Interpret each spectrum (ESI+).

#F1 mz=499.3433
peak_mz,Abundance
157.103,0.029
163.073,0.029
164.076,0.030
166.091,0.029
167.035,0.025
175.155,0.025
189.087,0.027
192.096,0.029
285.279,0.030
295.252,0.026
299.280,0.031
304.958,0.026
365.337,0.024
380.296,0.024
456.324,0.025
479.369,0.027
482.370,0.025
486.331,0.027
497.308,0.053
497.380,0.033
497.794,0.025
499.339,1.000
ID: Best ion formula, uncertain: C29H48NaO5+. This ion alone may not settle the call. Retention time: 557 s.

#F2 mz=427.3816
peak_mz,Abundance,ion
99.043,0.072,C5H7O2+
107.071,0.060,C4H11O3+
107.088,0.057,
145.121,0.072,C8H17O2+
163.132,0.054,C8H19O3+
165.159,0.057,
194.074,0.057,
233.115,0.069,
265.252,0.090,C18H33O+ (loss of C8H18O3)
309.278,1.000,C20H37O2+ (loss of C6H14O2)
310.280,0.437,
355.201,0.057,
361.839,0.057,
424.357,0.075,
425.255,0.057,
425.287,0.120,
425.380,0.057,
ID: C26H51O4+; most likely C26H50O4 as [M+H]+. No structure assigned. This scan alone may not settle the call. Estimated probability 0.81. Retention time: 552 s.
Ranked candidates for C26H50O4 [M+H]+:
2-(2-butoxyethoxy)ethyl (Z)-octadec-9-enoate, CCCCCCCCC=CCCCCCCCC(=O)OCCOCCOCCCC 39%
not listed 61%

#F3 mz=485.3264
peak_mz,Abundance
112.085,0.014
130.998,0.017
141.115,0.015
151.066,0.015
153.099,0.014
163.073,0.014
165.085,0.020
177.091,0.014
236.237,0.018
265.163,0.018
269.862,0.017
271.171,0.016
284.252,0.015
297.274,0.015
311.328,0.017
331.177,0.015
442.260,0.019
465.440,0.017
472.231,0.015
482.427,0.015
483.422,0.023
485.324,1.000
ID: Ion formula C28H46NaO5+; adduct and structure open. This ion alone may not settle the call. Retention time: 539 s.

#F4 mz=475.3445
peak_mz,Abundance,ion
95.082,0.050,
105.032,0.246,C7H5O+
105.056,0.054,
125.096,0.054,C8H13O+
133.100,0.063,C10H13+
135.123,0.047,
141.085,0.047,
146.913,0.045,
149.062,0.135,
163.074,0.386,C10H11O2+
164.079,0.079,
219.214,0.063,
231.008,0.043,
237.217,0.043,C16H29O+
295.262,1.000,C19H35O2+ (loss of C10H12O3)
296.269,0.115,
309.282,0.147,
310.272,0.043,
341.324,0.047,
463.410,0.050,
473.286,0.054,
473.354,0.083,
ID: [M+H]+ of C29H46O5; a weak lead is 2-[2-[(Z)-octadec-9-enoyl]oxyethoxy]ethyl benzoate, CCCCCCCCC=CCCCCCCCC(=O)OCCOCCOC(=O)c1ccccc1 or something close to it. Estimated probability 0.59. Retention time: 536 s.
Ranked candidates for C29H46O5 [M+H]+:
2-[2-[(Z)-octadec-9-enoyl]oxyethoxy]ethyl benzoate, CCCCCCCCC=CCCCCCCCC(=O)OCCOCCOC(=O)c1ccccc1 59%
not listed 41%

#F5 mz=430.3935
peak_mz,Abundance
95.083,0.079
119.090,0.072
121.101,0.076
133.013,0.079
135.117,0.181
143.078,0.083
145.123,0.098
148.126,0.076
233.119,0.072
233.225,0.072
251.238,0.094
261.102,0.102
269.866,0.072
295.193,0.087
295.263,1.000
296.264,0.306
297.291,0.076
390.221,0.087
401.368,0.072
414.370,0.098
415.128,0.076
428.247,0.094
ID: Best ion formula, uncertain: C25H52NO4+. Much of the strong signal is not assigned to this ion. Retention time: 538 s.

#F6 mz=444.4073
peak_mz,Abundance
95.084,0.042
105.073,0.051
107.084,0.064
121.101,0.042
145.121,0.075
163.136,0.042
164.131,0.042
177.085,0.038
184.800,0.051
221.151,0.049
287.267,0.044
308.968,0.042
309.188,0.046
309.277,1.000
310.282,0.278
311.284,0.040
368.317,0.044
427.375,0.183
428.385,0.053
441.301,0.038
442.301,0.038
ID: Ion formula C26H54NO4+; adduct and structure open. Much of the strong signal is not assigned to this ion. Retention time: 551 s.

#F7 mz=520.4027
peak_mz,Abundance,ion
105.032,0.148,C7H5O+
107.040,0.047,
107.970,0.042,
138.127,0.049,
148.133,0.046,
149.060,0.193,C9H9O2+
163.076,0.880,C10H11O2+
164.079,0.139,
183.214,0.040,
228.176,0.042,C16H22N+
229.165,0.042,
264.269,0.044,C18H34N+
270.278,0.042,C17H36NO+
271.292,0.042,
323.294,1.000,C21H39O2+ (loss of C10H15NO3)
324.297,0.258,
337.311,0.079,C22H41O2+ (loss of C9H13NO3)
338.311,0.058,
365.136,0.042,
381.347,0.060,C28H45+ (loss of C3H9NO5)
504.485,0.070,
518.461,0.062,
ID: C31H54NO5+; most likely C31H50O5 as [M+NH4]+. No structure assigned. Estimated probability 0.71. Retention time: 562 s.

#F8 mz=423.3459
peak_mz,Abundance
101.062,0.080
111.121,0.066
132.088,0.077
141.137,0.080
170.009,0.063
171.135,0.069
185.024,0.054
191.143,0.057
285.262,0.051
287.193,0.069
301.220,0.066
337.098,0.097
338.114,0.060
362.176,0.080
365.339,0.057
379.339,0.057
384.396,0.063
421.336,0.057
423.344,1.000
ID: Ion formula C24H48NaO4+; adduct and structure open. This ion alone may not settle the call. Retention time: 542 s.

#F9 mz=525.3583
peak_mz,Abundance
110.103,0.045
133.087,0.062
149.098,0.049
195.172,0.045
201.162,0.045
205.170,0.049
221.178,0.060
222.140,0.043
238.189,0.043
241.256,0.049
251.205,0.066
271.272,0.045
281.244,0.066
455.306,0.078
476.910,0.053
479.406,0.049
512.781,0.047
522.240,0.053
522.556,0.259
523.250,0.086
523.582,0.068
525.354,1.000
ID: Best ion formula, uncertain: C31H50NaO5+. This ion alone may not settle the call. Retention time: 561 s.

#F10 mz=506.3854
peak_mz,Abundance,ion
105.033,0.104,C7H5O+
106.041,0.104,
107.082,0.114,
111.971,0.119,
117.091,0.119,C6H13O2+
121.016,0.109,
132.097,0.129,
149.059,0.153,C9H9O2+
163.074,0.792,C10H11O2+
163.119,0.124,
164.080,0.252,
221.117,0.119,C13H17O3+
269.869,0.124,
279.279,0.099,
285.158,0.119,
309.277,1.000,C20H37O2+ (loss of C10H15NO3)
310.283,0.450,
311.287,0.223,
323.293,0.257,C21H39O2+ (loss of C9H13NO3)
325.308,0.109,C21H41O2+ (loss of C9H11NO3)
465.369,0.104,
490.454,0.153,
ID: Best ion formula, uncertain: C30H52NO5+. This scan alone may not settle the call. Estimated probability 0.78. Retention time: 549 s.

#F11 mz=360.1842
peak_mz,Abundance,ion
105.033,0.436,C7H5O+
106.036,0.029,
163.012,0.021,
163.076,1.000,C10H11O2+ (loss of C10H15NO3)
164.077,0.126,
ID: Likely Di(propylene glycol) dibenzoate, CC(COCC(C)OC(=O)c1ccccc1)OC(=O)c1ccccc1 or a close isomer (C20H22O5, [M+NH4]+). Likely class: Benzene and substituted derivatives. Estimated probability 0.83. Retention time: 587 s.
Ranked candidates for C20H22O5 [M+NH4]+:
Di(propylene glycol) dibenzoate, CC(COCC(C)OC(=O)c1ccccc1)OC(=O)c1ccccc1 34%
2-(2-benzoyloxypropoxy)propyl benzoate, CC(COC(=O)c1ccccc1)OCC(C)OC(=O)c1ccccc1 14%
2-(1-benzoyloxypropan-2-yloxy)propyl benzoate, CC(COC(=O)c1ccccc1)OC(C)COC(=O)c1ccccc1 6%
3-(3-benzoyloxypropoxy)propyl benzoate, O=C(OCCCOCCCOC(=O)c1ccccc1)c1ccccc1 4%
not listed 42%

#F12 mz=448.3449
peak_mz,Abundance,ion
105.033,0.134,C7H5O+
106.035,0.021,
176.959,0.021,
177.091,1.000,C11H13O2+
178.092,0.153,
237.227,0.024,
309.278,0.568,C20H37O2+ (loss of C7H9NO2)
310.280,0.101,
311.288,0.022,
ID: C27H46NO4+; most likely C27H42O4 as [M+NH4]+. No structure assigned. This scan alone may not settle the call. Estimated probability 0.78. Retention time: 536 s.

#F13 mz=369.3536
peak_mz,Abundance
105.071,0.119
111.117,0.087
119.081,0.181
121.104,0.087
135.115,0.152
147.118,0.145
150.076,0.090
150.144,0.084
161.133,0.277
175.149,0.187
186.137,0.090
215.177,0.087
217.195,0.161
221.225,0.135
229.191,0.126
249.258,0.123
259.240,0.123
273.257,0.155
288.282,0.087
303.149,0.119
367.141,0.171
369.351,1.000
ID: Best ion formula, uncertain: C27H45+. Retention time: 595 s.

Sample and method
Species: Homo sapiens
Acquired on: maXis
Study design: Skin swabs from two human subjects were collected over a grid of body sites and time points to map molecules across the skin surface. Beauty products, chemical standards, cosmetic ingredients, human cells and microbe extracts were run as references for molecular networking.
Material: skin swab
Dataset: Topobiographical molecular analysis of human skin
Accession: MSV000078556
